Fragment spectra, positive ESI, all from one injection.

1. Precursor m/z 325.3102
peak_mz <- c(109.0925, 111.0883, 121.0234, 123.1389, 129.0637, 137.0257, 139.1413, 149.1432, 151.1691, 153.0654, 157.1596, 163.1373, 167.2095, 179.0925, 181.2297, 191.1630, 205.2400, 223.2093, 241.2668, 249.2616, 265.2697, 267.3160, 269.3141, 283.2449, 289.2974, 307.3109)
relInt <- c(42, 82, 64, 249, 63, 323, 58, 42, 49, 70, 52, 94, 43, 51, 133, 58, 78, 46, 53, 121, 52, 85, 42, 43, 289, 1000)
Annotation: The ion is C21H41O2+. This scan alone may not settle the call. Some main peaks are unassigned, so the spectrum may be mixed. It comes off at 1597 s.

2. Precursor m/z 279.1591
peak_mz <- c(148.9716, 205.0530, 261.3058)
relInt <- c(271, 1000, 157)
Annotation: The ion is C16H23O4+. This scan alone may not settle the call. Some main peaks are unassigned, so the spectrum may be mixed. It comes off at 1609 s.

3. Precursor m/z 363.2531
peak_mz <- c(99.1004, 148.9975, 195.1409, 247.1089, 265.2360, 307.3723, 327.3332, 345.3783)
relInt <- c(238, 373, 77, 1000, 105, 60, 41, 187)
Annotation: The ion is C22H35O4+. This scan alone may not settle the call. Some main peaks are unassigned, so the spectrum may be mixed. It comes off at 1618 s.

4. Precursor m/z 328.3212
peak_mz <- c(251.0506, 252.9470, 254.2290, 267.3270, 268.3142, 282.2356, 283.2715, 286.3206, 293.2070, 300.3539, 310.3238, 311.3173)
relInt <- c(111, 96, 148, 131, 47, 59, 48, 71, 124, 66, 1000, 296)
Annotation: Tentative composition C20H42NO2+. Some main peaks are unassigned, so the spectrum may be mixed. It comes off at 1621 s.

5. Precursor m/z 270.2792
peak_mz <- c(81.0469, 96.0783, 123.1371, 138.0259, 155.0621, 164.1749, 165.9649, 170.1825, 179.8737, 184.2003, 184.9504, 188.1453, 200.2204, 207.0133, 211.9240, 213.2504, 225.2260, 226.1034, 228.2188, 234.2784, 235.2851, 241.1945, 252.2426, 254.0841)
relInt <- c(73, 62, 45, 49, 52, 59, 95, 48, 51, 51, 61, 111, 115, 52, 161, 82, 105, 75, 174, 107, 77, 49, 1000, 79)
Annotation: Tentative composition C17H36NO+. This scan alone may not settle the call. It comes off at 1630 s.

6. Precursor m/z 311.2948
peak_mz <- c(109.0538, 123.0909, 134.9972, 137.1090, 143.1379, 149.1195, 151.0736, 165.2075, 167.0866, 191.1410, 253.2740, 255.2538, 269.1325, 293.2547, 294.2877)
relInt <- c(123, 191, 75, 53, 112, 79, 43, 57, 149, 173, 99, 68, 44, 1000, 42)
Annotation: Tentative composition C20H39O2+. This scan alone may not settle the call. Some main peaks are unassigned, so the spectrum may be mixed. It comes off at 1636 s.

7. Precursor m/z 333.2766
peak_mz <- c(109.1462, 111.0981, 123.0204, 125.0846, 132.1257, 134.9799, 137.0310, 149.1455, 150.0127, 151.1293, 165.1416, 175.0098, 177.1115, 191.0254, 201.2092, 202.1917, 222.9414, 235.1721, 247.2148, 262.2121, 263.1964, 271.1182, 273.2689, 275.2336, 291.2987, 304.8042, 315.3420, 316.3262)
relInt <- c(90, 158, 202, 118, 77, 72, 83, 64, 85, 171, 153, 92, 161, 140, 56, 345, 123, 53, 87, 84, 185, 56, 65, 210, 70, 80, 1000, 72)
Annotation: Tentative composition C20H38NaO2+. This ion alone may not settle the call. Some main peaks are unassigned, so the spectrum may be mixed. It comes off at 1639 s.

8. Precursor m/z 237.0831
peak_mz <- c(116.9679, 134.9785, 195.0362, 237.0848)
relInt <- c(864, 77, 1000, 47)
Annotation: Probably not a sample metabolite as such: calcium adduct ion, CaC8H21O3S+. It comes off at 1649 s.

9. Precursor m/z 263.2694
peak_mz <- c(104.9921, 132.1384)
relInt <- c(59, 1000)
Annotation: Tentative composition C14H35N2O2+. It comes off at 1651 s.
Assigned peaks: 132.1384 C7H18NO+

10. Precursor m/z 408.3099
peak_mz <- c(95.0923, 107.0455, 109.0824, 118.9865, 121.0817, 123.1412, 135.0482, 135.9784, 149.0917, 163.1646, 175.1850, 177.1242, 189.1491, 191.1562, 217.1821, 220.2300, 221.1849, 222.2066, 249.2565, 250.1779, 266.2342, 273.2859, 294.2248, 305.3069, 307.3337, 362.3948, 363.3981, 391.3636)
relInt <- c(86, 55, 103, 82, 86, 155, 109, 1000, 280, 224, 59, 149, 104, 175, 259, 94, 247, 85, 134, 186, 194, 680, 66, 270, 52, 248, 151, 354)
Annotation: Tentative composition C24H42NO4+. It comes off at 1658 s.

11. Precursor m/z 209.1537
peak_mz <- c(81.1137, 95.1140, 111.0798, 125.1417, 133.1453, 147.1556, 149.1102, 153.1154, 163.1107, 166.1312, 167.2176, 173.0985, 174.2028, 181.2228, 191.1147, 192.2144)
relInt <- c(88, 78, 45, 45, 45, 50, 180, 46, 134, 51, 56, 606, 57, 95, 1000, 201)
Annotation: The ion is C13H21O2+. This scan alone may not settle the call. Some main peaks are unassigned, so the spectrum may be mixed. It comes off at 1666 s.

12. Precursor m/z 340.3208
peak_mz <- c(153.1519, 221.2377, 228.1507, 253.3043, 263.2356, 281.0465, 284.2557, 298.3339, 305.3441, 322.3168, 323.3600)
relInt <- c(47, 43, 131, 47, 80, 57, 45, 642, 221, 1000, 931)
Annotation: Tentative composition C21H42NO2+. Some main peaks are unassigned, so the spectrum may be mixed. It comes off at 1668 s.

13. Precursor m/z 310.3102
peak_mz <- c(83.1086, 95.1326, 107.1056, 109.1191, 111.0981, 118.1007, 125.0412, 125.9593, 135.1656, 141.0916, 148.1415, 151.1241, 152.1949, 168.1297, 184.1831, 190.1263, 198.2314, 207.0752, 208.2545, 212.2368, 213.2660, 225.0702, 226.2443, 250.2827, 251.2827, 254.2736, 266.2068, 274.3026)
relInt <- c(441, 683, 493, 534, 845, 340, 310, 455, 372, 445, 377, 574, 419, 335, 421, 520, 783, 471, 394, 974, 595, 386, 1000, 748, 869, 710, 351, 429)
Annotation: Tentative composition C20H40NO+. Some main peaks are unassigned, so the spectrum may be mixed. It comes off at 1676 s.

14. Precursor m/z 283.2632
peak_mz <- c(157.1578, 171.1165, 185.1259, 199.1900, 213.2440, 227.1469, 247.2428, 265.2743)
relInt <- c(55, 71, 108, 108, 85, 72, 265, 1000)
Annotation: C18H35O2+; most likely C18H34O2 as [M+H]+. No structure assigned. Some main peaks are unassigned, so the spectrum may be mixed. It comes off at 1677 s.

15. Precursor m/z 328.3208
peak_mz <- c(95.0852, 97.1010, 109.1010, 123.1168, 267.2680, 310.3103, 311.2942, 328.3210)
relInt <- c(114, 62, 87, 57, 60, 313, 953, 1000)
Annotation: Likely NAE 18:0, CCCCCCCCCCCCCCCCCC(=O)NCCO or a close isomer (C20H41NO2, [M+H]+). It comes off at 1680 s.
Possible structures for C20H41NO2 [M+H]+ (probability): NAE 18:0, CCCCCCCCCCCCCCCCCC(=O)NCCO, p=0.70; other, p=0.30
Assigned peaks: 95.0852 C7H11+; 97.1010 C7H13+; 109.1010 C8H13+; 123.1168 C9H15+; 267.2680 C18H35O+ loss of C2H7NO; 310.3103 C20H40NO+ loss of H2O; 311.2942 C20H39O2+ loss of NH3; 328.3210 C20H42NO2+ (precursor)

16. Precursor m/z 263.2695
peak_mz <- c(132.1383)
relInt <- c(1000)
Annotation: Tentative composition C14H35N2O2+. It comes off at 1710 s.
Assigned peaks: 132.1383 C7H18NO+

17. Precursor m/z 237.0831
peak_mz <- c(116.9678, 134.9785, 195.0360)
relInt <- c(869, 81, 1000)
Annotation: Probably not a sample metabolite as such: calcium adduct ion, CaC8H21O3S+. It comes off at 1711 s.

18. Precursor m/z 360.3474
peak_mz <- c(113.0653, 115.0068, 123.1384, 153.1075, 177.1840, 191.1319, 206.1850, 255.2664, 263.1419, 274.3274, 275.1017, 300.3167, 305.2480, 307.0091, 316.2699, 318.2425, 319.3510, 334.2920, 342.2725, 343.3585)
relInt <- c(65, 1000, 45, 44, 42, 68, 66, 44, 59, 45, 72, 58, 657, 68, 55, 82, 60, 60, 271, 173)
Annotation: Tentative composition C21H46NO3+. Some main peaks are unassigned, so the spectrum may be mixed. It comes off at 1714 s.

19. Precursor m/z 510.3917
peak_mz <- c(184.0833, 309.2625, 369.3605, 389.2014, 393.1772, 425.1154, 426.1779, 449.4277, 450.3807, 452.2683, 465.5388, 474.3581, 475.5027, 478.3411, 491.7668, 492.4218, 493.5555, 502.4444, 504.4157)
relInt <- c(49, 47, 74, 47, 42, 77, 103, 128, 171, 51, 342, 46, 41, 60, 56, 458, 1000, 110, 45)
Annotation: The ion is C26H57NO6P+. This scan alone may not settle the call. Some main peaks are unassigned, so the spectrum may be mixed. It comes off at 1719 s.

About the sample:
Organism: Homo sapiens
MS platform: LTQ Orbitrap Velos
Study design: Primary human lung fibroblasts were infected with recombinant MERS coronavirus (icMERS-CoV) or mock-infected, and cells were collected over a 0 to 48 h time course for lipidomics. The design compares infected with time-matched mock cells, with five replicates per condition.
Sample metadata: method: lipidomics LC-MS/MS, positive mode, HSS T3, LTQ Orbitrap Velos; material: primary lung fibroblasts; time: 36 h; treatment: mock infection (no virus)
Dataset: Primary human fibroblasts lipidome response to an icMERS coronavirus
